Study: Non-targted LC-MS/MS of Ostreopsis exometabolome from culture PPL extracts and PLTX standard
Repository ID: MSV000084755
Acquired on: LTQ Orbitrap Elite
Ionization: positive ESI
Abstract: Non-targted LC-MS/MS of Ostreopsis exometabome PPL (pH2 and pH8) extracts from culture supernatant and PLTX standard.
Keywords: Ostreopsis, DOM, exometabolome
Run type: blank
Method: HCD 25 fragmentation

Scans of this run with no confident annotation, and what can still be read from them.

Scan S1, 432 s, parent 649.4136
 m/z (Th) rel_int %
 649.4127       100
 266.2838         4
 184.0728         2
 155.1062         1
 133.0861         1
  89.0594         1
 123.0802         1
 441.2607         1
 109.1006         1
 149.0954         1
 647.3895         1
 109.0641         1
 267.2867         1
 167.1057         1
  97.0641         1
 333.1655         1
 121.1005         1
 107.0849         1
Fragments with one fitting formula: 133.0861 C6H13O3+, 123.0802 C8H11O+, 121.1005 C9H13+, 109.1006 C8H13+, 89.0594 C4H9O2+. Commonly read as 133.0861 (polyethylene glycol unit), 89.0594 (polyethylene glycol unit), though other structures fit.

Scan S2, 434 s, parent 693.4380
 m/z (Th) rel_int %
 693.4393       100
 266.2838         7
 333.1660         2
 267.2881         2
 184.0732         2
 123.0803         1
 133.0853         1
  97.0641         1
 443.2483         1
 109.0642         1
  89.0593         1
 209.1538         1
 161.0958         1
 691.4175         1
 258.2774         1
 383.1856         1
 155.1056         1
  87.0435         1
Fragments with one fitting formula: 123.0803 C8H11O+, 89.0593 C4H9O2+, 87.0435 C4H7O2+.

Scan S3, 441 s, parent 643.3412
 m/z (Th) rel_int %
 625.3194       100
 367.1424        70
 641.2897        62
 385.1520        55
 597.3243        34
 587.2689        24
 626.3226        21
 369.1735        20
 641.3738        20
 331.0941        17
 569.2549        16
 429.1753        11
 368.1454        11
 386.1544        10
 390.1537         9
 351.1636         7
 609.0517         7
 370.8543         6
Tentative composition C34H52NaO10+. This scan alone may not settle the call.

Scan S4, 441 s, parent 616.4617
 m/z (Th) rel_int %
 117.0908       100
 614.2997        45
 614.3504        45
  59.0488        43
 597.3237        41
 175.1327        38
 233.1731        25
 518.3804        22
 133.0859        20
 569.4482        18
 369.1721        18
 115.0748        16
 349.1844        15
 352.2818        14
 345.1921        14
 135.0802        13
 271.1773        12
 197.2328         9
[M+NH4]+ of C30H62O11; best candidate, uncertain: PPG (10), CC(O)COC(C)COC(C)COC(C)COC(C)COC(C)COC(C)COC(C)COC(C)COC(C)CO. This scan alone may not settle the call.
Possible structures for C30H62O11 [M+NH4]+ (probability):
- PPG (10), CC(O)COC(C)COC(C)COC(C)COC(C)COC(C)COC(C)COC(C)COC(C)COC(C)CO: 0.56
- CC(O)COC(C)COC(C)COC(C)COC(C)COCC(C)OCC(C)OCC(C)OCC(C)OCC(C)O: 0.03
- not listed: 0.41

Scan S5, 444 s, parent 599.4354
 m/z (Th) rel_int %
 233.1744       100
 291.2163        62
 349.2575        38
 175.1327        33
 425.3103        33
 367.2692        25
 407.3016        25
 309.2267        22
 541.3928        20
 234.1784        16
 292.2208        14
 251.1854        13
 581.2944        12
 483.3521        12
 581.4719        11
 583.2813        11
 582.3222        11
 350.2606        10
Main product ions: 291.2163 C15H31O5+, 233.1744 C12H25O4+. [M+H]+ of C30H62O11; best candidate, uncertain: PPG (10), CC(O)COC(C)COC(C)COC(C)COC(C)COC(C)COC(C)COC(C)COC(C)COC(C)CO. Class: Organooxygen compounds.
Possible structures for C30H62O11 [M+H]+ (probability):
- PPG (10), CC(O)COC(C)COC(C)COC(C)COC(C)COC(C)COC(C)COC(C)COC(C)COC(C)CO: 0.65
- not listed: 0.35

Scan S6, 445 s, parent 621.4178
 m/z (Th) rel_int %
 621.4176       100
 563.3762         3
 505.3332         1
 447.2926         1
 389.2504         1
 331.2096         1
Likely PPG (10), CC(O)COC(C)COC(C)COC(C)COC(C)COC(C)COC(C)COC(C)COC(C)COC(C)CO (C30H62O11, [M+Na]+).
Possible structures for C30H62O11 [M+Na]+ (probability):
- PPG (10), CC(O)COC(C)COC(C)COC(C)COC(C)COC(C)COC(C)COC(C)COC(C)COC(C)CO: 0.72
- CC(O)COC(C)COC(C)COC(C)COC(C)COCC(C)OCC(C)OCC(C)OCC(C)OCC(C)O: 0.05
- not listed: 0.23

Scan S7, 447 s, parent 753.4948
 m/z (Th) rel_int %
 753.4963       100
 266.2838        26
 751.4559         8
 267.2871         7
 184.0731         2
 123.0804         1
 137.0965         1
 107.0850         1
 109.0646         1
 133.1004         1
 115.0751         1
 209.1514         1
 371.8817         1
Tentative composition C44H70N2O6P+. This scan alone may not settle the call.

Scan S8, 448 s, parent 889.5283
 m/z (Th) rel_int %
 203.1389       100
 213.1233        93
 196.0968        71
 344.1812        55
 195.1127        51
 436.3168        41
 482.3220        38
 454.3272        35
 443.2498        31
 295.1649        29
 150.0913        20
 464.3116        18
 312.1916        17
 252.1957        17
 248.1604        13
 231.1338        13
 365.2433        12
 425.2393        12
Peaks explained: 213.1233 C10H17N2O3+, 203.1389 C9H19N2O3+. Tentative composition C45H73N6O12+.
Possible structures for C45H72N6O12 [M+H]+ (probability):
- CCCCCCC=CCC(=O)NC(C(=O)NC(CO)C(O)CC(=O)NC(C(=O)NC(C=CC(=O)NC(C(=O)N(C)C(Cc1ccc(O)cc1)C(=O)O)C(C)C)CO)C(C)C)C(C)C (in silico): 0.10
- not listed: 0.90

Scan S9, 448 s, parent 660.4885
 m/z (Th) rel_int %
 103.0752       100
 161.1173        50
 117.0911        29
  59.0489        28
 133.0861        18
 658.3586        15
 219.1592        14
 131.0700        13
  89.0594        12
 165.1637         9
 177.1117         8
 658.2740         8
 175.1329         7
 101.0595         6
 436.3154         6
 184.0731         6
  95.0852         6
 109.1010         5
Fragments with one fitting formula: 161.1173 C8H17O3+, 133.0861 C6H13O3+, 117.0911 C6H13O2+, 103.0752 C5H11O2+, 59.0489 C3H7O+. Commonly read as 133.0861 (polyethylene glycol unit), though other structures fit.

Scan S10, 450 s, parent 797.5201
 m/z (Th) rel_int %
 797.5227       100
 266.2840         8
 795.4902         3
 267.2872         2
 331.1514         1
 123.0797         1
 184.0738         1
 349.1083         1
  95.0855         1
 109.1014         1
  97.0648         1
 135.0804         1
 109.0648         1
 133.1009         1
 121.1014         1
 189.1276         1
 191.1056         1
Fragments with one fitting formula: 135.0804 C9H11O+, 109.1014 C8H13+, 109.0648 C7H9O+, 97.0648 C6H9O+, 95.0855 C7H11+.

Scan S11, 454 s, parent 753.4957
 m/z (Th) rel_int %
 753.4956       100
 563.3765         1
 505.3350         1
Tentative composition C44H70N2O6P+. This scan alone may not settle the call.

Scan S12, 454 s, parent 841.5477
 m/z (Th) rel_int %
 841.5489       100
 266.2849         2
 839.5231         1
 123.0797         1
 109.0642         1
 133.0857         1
Tentative composition C40H82NaO16+. Another ion of the same compound would help confirm this.

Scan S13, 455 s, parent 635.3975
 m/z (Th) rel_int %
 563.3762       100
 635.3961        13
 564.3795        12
Ion C30H60NaO12+, likely [M+Na]+ of C30H60O12; structure open. Another ion of the same compound would help confirm this.

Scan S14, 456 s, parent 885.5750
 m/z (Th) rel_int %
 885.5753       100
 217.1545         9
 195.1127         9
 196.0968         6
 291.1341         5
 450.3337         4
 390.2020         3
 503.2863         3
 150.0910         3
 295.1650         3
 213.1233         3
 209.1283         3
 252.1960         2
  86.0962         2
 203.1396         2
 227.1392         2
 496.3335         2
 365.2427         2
Fragments with one fitting formula: 150.0910 C9H12NO+, 86.0962 C5H12N+. Commonly read as 86.0962 (leucine or isoleucine immonium), though other structures fit.

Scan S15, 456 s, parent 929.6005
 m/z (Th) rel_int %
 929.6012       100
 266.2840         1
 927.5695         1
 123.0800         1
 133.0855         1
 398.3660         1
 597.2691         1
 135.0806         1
Tentative composition C44H90NaO18+. Another ion of the same compound would help confirm this.
